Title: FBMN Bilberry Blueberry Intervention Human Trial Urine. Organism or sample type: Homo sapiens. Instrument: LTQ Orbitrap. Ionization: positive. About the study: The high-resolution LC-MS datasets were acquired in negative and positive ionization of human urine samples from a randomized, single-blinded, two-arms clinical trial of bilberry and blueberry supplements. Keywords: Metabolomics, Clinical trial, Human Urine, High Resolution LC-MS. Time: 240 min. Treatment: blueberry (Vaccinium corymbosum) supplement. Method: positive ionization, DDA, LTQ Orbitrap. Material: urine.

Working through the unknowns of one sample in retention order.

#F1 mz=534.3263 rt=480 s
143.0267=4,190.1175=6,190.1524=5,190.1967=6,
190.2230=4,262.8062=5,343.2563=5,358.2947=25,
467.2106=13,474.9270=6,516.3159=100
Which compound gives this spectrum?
Neutral losses: H2O to 516.3159, C6H8O6 to 358.2947. Tentative composition C26H48NO10+. This scan alone may not settle the call.

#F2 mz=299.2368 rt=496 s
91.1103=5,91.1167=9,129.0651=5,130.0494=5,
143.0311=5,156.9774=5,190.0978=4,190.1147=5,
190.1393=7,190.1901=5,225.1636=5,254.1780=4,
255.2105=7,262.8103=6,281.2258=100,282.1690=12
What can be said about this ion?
Neutral losses: H2O to 281.2258. C21H31O+; most likely C21H30O as [M+H]+. No structure assigned.

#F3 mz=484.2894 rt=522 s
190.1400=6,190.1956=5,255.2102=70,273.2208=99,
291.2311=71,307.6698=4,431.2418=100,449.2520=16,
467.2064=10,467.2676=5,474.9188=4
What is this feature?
Neutral losses: H2O + NH3 to 449.2520. Tentatively Androsterone glucuronide, CC12CCC3C(CCC4CC(OC5OC(C(=O)O)C(O)C(O)C5O)CCC43C)C1CCC2=O or a related isomer (C25H38O8, [M+NH4]+). Class: Steroids and steroid derivatives.
Ranked candidates for C25H38O8 [M+NH4]+: Androsterone glucuronide, CC12CCC3C(CCC4CC(OC5OC(C(=O)O)C(O)C(O)C5O)CCC43C)C1CCC2=O, p=55% | 5alpha-dihydrotestosterone 17-O-(beta-glucuronate), CC12CCC(=O)CC1CCC1C2CCC2(C)C(OC3OC(C(=O)O)C(O)C(O)C3O)CCC12, p=13% | CC12CCC3C(CCC4CC(OC(=O)C5OC(O)C(O)C(O)C5O)CCC43C)C1CCC2=O, p=7% | none of these, p=25%
